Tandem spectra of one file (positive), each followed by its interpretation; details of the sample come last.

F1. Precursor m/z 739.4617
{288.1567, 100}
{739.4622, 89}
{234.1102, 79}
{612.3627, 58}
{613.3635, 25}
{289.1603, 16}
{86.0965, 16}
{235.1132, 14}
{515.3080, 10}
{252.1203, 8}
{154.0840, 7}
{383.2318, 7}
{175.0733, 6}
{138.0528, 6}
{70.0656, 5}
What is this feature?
Tentatively Veraguamide E, C#CCCCC1OC(=O)C(C(C)C)N(C)C(=O)C2CCCN2C(=O)C(C(C)CC)OC(=O)C(C(C)CC)N(C)C(=O)C(C(C)CC)NC(=O)C1C or a related isomer (C39H64N4O8, [M+Na]+). Likely class: Peptidomimetics. Retention 324 s.
Peak assignments: 70.0656 C4H8N+ | 86.0965 C5H12N+ | 138.0528 C5H9NNaO2+ | 739.4622 C39H64N4NaO8+ precursor

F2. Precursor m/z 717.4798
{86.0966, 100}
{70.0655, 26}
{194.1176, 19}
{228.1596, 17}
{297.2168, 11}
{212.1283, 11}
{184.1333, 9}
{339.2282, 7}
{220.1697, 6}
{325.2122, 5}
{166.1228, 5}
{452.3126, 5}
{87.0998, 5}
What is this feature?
Tentatively C#CCCCC1OC(=O)C(C(C)CC)N(C)C(=O)C2CCCN2C(=O)C(C(C)CC)OC(=O)C(C(C)CC)N(C)C(=O)C(C(C)C)NC(=O)C1C or a related isomer (C39H64N4O8, [M+H]+). Likely class: Peptidomimetics. Retention 324 s.
Peak assignments: 70.0655 C4H8N+ | 86.0966 C5H12N+ | 166.1228 C10H16NO+ | 184.1333 C10H18NO2+ | 194.1176 C11H16NO2+ | 212.1283 C11H18NO3+ | 220.1697 C14H22NO+ | 228.1596 C12H22NO3+ | 297.2168 C16H29N2O3+ | 325.2122 C17H29N2O4+ | 339.2282 C18H31N2O4+

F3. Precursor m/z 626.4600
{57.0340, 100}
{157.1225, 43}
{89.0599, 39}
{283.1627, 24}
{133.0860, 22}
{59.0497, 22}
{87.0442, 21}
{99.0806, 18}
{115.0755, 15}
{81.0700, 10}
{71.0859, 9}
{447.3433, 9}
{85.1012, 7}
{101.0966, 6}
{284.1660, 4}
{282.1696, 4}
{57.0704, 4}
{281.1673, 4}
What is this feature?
Small ions: 89.0599 C4H9O2+, 87.0442 C4H7O2+, 85.1012 C6H13+, 81.0700 C6H9+, 71.0859 C5H11+, 59.0497 C3H7O+, 57.0340 C3H5O+. Possible markers: 89.0599 (polyethylene glycol unit). Candidate ion formulas, none certain: C35H64NO8+ (97% of fragment height). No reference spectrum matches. Retention 324 s.

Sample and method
Instrument: Q Exactive
Preparation in this study: Thermo Vanquish UHPLC coupled to Q Exactive, data-dependent acquisition, positive ionisation mode.
Sample: method: Q Exactive, Vanquish, DDA, positive mode
Data set: cyclic peptide 94NPD2 - positive mode
